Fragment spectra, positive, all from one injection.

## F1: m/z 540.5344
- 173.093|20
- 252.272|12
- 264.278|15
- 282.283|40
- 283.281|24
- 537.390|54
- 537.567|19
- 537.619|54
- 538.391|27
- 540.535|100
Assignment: Ion formula probably C34H70NO3+. This scan alone may not settle the call. Much of the strong signal is not assigned to this ion. Eluted at 720 s.

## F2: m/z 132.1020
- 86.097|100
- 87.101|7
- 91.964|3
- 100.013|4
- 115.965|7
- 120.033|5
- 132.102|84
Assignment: Tentatively Leucine, CC(C)CC(N)C(=O)O or a related isomer (C6H13NO2, [M+H]+). Class: Carboxylic acids and derivatives. This scan alone may not settle the call. (p = 0.60). Eluted at 717 s.
Structure candidates for C6H13NO2 [M+H]+, most likely first: Leucine, CC(C)CC(N)C(=O)O (0.60); Isoleucine, CCC(C)C(N)C(=O)O (0.05); none of these (0.35)
Peak formulas, by exact mass: m/z 86.097 C5H12N+; m/z 132.102 precursor

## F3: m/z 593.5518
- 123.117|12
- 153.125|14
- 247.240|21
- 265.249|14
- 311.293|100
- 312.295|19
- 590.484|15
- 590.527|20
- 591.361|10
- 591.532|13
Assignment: Ion formula probably C38H73O4+. This scan alone may not settle the call. Eluted at 718 s.

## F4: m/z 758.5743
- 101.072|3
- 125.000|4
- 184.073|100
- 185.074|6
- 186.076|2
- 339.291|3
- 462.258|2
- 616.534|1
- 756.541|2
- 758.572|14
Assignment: A weak lead: PC 34:2, C42H80NO8P, [M+H]+. (p = 0.53). Eluted at 721 s.
Peak formulas, by exact mass: m/z 125.000 C2H6O4P+; m/z 184.073 C5H15NO4P+; m/z 758.572 precursor

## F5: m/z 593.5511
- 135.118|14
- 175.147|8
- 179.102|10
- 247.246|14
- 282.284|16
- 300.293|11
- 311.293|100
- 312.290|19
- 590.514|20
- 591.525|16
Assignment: Ion formula probably C38H73O4+. This scan alone may not settle the call. Eluted at 726 s.

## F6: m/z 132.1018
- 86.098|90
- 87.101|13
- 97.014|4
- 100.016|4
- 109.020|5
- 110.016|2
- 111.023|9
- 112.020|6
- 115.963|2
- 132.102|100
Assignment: Composition C6H14NO2+; not identified further. This scan alone may not settle the call. Eluted at 718 s.

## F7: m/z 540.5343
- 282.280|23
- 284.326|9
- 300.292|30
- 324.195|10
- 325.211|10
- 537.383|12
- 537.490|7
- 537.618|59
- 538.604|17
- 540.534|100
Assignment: Ion formula probably C34H70NO3+. Eluted at 737 s.

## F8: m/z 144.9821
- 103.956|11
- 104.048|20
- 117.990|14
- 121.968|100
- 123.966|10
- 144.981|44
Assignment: Likely inorganic or metal-containing ion. (p = 0.65). Eluted at 738 s.

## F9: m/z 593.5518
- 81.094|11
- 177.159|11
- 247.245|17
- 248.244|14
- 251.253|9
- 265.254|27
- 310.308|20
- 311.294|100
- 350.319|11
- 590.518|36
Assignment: Ion formula probably C38H73O4+. Class: Fatty Acyls. (p = 0.60). Eluted at 725 s.
Peak formulas, by exact mass: m/z 265.254 C18H33O+; m/z 311.294 C20H39O2+

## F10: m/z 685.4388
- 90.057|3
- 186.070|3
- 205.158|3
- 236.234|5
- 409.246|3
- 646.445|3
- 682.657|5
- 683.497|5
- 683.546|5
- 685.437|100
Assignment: Ion formula probably C42H63NaO4P+. This ion alone may not settle the call. Eluted at 709 s.

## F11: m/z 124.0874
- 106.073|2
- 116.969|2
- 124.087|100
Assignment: Ion formula probably C6H10N3+. This scan alone may not settle the call. Eluted at 697 s.

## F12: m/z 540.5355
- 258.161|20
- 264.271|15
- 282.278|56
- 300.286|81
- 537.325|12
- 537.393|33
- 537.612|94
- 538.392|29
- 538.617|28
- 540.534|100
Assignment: Ion formula probably C34H70NO3+. This scan alone may not settle the call. Much of the strong signal is not assigned to this ion. Eluted at 723 s.

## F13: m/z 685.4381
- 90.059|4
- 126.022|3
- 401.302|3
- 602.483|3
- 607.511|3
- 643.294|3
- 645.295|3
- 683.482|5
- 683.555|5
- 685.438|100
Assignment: Ion formula probably C42H63NaO4P+. This ion alone may not settle the call. Eluted at 711 s.

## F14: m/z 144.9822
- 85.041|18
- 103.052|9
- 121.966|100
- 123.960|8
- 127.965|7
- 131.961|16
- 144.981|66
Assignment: Likely inorganic or metal-containing ion. (p = 0.80). Eluted at 739 s.

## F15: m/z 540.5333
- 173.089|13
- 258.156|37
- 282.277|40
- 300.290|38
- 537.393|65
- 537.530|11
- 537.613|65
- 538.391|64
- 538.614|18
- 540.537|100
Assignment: Ion formula probably C34H70NO3+. Much of the strong signal is not assigned to this ion. Eluted at 717 s.

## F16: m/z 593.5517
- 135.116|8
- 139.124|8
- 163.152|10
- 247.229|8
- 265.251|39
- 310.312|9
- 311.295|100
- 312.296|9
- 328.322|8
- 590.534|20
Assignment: Ion formula probably C38H73O4+. Class: Fatty Acyls. (p = 0.60). Eluted at 719 s.
Peak formulas, by exact mass: m/z 311.295 C20H39O2+

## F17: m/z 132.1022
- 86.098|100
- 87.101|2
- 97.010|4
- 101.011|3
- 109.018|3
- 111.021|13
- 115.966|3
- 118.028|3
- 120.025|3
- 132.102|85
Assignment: Composition C6H14NO2+; not identified further. This scan alone may not settle the call. Eluted at 716 s.

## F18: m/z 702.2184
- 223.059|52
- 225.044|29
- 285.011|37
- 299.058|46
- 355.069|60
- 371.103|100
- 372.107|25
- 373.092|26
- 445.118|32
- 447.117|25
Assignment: Likely siloxane background ion. (p = 0.95). Eluted at 726 s.

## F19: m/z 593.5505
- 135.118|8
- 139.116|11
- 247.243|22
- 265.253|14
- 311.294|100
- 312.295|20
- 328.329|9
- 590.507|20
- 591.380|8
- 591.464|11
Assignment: Ion formula probably C38H73O4+. Class: Fatty Acyls. (p = 0.88). Eluted at 716 s.
Peak formulas, by exact mass: m/z 247.243 C18H31+; m/z 265.253 C18H33O+; m/z 311.294 C20H39O2+

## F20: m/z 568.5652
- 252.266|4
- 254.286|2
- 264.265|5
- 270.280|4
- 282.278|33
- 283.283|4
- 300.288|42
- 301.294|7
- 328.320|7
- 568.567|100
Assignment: Composition C36H74NO3+; not identified further. This scan alone may not settle the call. Eluted at 696 s.

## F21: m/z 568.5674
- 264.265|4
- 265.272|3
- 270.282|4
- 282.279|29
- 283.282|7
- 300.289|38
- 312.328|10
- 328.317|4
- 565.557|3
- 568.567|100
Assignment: A weak lead: Cer 36:0;O2, C36H73NO3, [M+H]+. This scan alone may not settle the call. (p = 0.54). Eluted at 733 s.
Peak formulas, by exact mass: m/z 282.279 C18H36NO+; m/z 300.289 C18H38NO2+; m/z 312.328 C20H42NO+; m/z 568.567 precursor

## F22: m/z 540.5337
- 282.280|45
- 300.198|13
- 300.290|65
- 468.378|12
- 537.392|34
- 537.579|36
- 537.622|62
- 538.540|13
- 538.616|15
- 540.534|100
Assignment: Ion formula probably C34H70NO3+. Eluted at 713 s.

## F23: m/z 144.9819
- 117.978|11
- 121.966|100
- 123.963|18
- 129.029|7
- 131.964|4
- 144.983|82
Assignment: Likely inorganic or metal-containing ion. (p = 0.80). Eluted at 737 s.

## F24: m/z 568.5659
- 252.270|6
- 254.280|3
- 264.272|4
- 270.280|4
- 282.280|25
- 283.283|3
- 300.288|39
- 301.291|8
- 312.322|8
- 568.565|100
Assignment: Ion formula probably C36H74NO3+. This scan alone may not settle the call. Eluted at 699 s.

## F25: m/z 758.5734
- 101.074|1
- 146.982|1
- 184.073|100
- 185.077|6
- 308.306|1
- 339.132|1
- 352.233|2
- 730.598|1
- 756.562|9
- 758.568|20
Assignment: A weak lead: PC 34:2, C42H80NO8P, [M+H]+. (p = 0.53). Eluted at 709 s.
Peak formulas, by exact mass: m/z 184.073 C5H15NO4P+; m/z 758.568 precursor

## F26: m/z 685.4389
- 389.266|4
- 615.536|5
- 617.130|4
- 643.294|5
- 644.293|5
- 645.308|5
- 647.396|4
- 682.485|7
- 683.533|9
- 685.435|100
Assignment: Ion formula probably C42H63NaO4P+. This ion alone may not settle the call. Eluted at 705 s.

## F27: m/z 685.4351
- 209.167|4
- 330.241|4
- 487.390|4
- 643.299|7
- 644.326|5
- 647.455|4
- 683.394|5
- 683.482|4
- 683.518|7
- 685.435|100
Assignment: Ion formula probably C42H63NaO4P+. This ion alone may not settle the call. Eluted at 705 s.

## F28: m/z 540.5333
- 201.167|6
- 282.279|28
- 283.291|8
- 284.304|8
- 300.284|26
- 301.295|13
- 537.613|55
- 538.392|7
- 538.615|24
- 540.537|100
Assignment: Ion formula probably C34H70NO3+. This scan alone may not settle the call. Eluted at 732 s.

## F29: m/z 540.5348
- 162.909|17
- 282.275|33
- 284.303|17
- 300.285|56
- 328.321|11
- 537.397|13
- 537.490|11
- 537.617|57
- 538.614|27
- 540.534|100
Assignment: Ion formula probably C34H70NO3+. This scan alone may not settle the call. Much of the strong signal is not assigned to this ion. Eluted at 740 s.

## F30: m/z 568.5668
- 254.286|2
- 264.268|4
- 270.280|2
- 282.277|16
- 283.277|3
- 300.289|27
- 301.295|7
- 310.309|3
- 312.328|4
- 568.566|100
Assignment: Composition C36H74NO3+; not identified further. This scan alone may not settle the call. Eluted at 732 s.

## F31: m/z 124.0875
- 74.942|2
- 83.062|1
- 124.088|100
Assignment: Composition C6H10N3+; not identified further. This scan alone may not settle the call. Eluted at 730 s.

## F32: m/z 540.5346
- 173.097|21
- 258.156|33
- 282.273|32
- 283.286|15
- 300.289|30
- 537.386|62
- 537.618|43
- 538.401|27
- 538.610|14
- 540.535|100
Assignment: Ion formula probably C34H70NO3+. This scan alone may not settle the call. Much of the strong signal is not assigned to this ion. Eluted at 719 s.

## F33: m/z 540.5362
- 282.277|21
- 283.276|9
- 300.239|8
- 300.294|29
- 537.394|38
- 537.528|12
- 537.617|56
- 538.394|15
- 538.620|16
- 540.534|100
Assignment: Ion formula probably C34H70NO3+. This scan alone may not settle the call. Much of the strong signal is not assigned to this ion. Eluted at 725 s.

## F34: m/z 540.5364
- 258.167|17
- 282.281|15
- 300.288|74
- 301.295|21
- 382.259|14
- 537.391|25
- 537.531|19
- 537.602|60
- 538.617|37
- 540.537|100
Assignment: Ion formula probably C34H70NO3+. This scan alone may not settle the call. Much of the strong signal is not assigned to this ion. Eluted at 730 s.

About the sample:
Organism: Mus musculus
Acquired on: maXis
Preparation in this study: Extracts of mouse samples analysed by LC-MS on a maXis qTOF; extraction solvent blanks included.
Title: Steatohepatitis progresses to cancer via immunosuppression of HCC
